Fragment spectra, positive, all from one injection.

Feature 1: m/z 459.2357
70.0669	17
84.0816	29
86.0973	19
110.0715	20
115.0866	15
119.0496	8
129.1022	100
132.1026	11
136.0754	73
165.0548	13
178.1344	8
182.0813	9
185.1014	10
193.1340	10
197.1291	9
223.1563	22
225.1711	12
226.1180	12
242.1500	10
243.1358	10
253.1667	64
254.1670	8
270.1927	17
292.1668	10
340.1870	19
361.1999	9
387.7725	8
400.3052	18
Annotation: Fragments with one fitting formula: 136.0754 C8H10NO+, 115.0866 C5H11N2O+. Commonly read as 136.0754 (tyrosine immonium), though other structures fit. Retention 180 s.

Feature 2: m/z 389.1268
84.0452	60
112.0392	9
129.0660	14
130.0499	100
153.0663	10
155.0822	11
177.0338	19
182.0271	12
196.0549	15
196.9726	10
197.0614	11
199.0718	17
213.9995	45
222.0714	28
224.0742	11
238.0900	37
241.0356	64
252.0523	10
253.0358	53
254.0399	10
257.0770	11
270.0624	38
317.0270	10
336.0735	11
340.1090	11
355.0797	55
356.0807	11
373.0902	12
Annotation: Fragments with one fitting formula: 130.0499 C5H8NO3+, 129.0660 C5H9N2O2+, 112.0392 C5H6NO2+. Retention 181 s.

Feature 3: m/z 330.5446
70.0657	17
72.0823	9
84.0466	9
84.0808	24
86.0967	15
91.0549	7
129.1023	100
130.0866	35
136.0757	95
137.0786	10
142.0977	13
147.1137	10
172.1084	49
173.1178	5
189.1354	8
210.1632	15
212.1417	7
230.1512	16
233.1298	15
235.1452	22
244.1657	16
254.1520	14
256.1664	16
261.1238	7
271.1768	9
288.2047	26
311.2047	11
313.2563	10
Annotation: Fragments with one fitting formula: 130.0866 C6H12NO2+, 86.0967 C5H12N+, 84.0808 C5H10N+, 70.0657 C4H8N+. Commonly read as 86.0967 (leucine or isoleucine immonium), 84.0808 (lysine or pipecolate immonium), 70.0657 (proline immonium), though other structures fit. Retention 182 s.

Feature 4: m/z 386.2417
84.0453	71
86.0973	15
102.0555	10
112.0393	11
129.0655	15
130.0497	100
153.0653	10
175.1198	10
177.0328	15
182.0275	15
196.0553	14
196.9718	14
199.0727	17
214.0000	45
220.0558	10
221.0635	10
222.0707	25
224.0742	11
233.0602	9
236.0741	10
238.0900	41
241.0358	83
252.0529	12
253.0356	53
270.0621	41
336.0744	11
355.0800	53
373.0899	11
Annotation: Fragments with one fitting formula: 153.0653 C7H9N2O2+, 130.0497 C5H8NO3+, 129.0655 C5H9N2O2+, 112.0393 C5H6NO2+. Retention 182 s.

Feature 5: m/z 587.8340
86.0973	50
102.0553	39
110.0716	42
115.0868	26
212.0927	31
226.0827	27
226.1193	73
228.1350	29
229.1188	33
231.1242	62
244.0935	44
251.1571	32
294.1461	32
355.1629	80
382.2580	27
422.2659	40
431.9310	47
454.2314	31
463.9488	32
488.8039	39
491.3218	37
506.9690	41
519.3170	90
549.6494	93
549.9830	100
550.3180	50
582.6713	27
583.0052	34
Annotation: Fragments with one fitting formula: 115.0868 C5H11N2O+, 102.0553 C4H8NO2+. Retention 183 s.

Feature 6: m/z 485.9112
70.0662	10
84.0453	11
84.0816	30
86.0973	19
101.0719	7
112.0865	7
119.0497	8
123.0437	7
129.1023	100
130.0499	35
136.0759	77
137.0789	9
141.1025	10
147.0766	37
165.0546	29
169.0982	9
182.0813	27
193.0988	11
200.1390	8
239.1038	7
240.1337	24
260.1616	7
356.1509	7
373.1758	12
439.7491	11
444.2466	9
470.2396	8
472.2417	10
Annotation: Fragments with one fitting formula: 141.1025 C7H13N2O+, 136.0759 C8H10NO+, 130.0499 C5H8NO3+, 123.0437 C7H7O2+, 112.0865 C5H10N3+. Commonly read as 136.0759 (tyrosine immonium), though other structures fit. Retention 183 s.

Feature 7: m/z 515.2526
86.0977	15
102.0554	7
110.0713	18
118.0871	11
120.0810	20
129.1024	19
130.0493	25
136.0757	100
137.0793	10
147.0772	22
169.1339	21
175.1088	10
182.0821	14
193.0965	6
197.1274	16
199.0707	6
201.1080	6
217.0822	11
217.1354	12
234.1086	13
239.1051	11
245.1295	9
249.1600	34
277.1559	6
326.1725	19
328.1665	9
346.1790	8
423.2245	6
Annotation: Fragments with one fitting formula: 169.1339 C9H17N2O+, 136.0757 C8H10NO+, 130.0493 C5H8NO3+, 102.0554 C4H8NO2+. Commonly read as 136.0757 (tyrosine immonium), though other structures fit. Retention 183 s.

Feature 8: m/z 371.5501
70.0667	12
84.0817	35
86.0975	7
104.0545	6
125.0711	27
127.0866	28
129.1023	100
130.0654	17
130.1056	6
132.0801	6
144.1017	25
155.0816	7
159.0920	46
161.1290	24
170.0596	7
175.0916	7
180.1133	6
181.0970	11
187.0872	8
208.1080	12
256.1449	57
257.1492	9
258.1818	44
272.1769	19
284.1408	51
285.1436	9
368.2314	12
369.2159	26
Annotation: Fragments with one fitting formula: 155.0816 C7H11N2O2+, 144.1017 C7H14NO2+, 132.0801 C9H10N+, 130.0654 C9H8N+, 127.0866 C6H11N2O+, 125.0711 C6H9N2O+. Commonly read as 130.0654 (indole methylene), though other structures fit. Retention 184 s.

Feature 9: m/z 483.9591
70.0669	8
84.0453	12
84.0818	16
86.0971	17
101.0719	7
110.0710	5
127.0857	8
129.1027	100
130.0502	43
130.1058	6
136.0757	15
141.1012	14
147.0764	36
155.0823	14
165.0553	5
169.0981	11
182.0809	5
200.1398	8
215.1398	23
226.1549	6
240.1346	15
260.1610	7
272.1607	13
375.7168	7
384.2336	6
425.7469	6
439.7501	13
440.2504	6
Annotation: Fragments with one fitting formula: 147.0764 C5H11N2O3+, 136.0757 C8H10NO+, 130.0502 C5H8NO3+, 110.0710 C5H8N3+. Retention 185 s.

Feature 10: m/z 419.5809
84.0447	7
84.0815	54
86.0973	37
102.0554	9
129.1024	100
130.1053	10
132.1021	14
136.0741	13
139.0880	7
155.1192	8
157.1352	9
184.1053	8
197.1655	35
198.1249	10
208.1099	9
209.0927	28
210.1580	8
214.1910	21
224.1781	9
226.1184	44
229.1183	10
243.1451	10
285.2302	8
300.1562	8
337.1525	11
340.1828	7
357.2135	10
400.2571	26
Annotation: Fragments with one fitting formula: 132.1021 C6H14NO2+, 102.0554 C4H8NO2+, 84.0447 C4H6NO+. Retention 185 s.

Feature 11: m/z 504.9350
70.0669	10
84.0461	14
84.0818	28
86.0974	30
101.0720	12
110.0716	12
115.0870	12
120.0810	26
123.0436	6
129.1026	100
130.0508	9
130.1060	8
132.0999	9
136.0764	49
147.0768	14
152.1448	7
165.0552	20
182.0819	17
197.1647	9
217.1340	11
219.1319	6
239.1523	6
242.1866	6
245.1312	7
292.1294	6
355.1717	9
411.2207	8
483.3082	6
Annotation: Fragments with one fitting formula: 123.0436 C7H7O2+, 115.0870 C5H11N2O+. Retention 186 s.

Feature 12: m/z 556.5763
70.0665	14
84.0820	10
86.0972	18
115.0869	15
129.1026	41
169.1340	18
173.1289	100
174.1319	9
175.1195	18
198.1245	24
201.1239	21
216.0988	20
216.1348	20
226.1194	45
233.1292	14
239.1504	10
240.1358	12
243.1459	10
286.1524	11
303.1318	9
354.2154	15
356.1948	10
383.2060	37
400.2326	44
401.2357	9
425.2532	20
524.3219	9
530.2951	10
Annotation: Fragments with one fitting formula: 115.0869 C5H11N2O+. Retention 187 s.

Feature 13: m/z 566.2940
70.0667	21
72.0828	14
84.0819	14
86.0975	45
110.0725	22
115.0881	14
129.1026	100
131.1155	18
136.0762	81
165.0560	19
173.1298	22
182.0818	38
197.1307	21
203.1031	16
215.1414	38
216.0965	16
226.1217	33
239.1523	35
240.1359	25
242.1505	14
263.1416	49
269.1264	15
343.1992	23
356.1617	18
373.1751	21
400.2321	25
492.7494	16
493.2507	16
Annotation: Unassigned. Retention 188 s.

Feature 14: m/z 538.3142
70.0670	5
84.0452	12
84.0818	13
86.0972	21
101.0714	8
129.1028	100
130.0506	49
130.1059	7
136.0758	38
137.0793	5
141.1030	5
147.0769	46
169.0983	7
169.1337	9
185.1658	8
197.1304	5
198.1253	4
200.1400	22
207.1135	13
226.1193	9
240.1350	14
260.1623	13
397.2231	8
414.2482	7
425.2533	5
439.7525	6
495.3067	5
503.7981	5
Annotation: Fragments with one fitting formula: 169.1337 C9H17N2O+, 136.0758 C8H10NO+. Commonly read as 136.0758 (tyrosine immonium), though other structures fit. Retention 189 s.

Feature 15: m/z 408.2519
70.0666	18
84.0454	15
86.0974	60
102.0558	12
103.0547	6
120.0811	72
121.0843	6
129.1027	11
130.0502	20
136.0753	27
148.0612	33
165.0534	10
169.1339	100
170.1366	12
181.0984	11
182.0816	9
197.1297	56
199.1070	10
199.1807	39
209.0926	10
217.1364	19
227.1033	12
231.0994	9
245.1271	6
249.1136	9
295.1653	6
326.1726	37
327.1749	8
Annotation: Fragments with one fitting formula: 169.1339 C9H17N2O+, 148.0612 C6H6N5+, 136.0753 C8H10NO+, 130.0502 C5H8NO3+, 103.0547 C8H7+. Commonly read as 136.0753 (tyrosine immonium), though other structures fit. Retention 190 s.

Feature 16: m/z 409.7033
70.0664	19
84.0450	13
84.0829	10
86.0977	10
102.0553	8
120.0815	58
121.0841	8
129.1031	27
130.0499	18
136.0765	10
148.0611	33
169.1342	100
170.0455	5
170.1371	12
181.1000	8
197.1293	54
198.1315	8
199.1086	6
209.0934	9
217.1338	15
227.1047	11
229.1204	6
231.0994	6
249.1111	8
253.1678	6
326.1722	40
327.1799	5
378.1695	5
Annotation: Fragments with one fitting formula: 130.0499 C5H8NO3+, 102.0553 C4H8NO2+. Retention 191 s.

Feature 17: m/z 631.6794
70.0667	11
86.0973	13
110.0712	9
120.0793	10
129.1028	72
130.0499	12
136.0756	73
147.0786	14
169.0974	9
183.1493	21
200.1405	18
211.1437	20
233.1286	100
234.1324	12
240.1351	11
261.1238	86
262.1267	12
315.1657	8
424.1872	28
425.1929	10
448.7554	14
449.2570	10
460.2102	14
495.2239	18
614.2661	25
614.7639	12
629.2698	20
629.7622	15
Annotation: Fragments with one fitting formula: 136.0756 C8H10NO+, 130.0499 C5H8NO3+, 110.0712 C5H8N3+. Commonly read as 136.0756 (tyrosine immonium), though other structures fit. Retention 191 s.

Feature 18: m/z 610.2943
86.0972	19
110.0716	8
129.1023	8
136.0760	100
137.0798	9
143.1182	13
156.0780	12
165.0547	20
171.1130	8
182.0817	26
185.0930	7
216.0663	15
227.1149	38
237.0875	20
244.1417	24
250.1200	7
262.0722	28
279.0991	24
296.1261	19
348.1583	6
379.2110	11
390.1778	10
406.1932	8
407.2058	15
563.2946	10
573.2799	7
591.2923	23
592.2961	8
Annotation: Fragments with one fitting formula: 143.1182 C7H15N2O+, 136.0760 C8H10NO+. Commonly read as 136.0760 (tyrosine immonium), though other structures fit. Retention 192 s.

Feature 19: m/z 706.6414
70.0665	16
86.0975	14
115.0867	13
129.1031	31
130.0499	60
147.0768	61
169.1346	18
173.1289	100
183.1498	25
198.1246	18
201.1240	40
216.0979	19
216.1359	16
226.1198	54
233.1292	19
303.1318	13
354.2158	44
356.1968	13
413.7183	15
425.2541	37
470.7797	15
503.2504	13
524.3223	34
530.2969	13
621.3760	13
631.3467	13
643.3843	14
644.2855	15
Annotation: Fragments with one fitting formula: 130.0499 C5H8NO3+, 115.0867 C5H11N2O+. Retention 193 s.

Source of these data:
Organism: Mus musculus
Instrument: impact
Method: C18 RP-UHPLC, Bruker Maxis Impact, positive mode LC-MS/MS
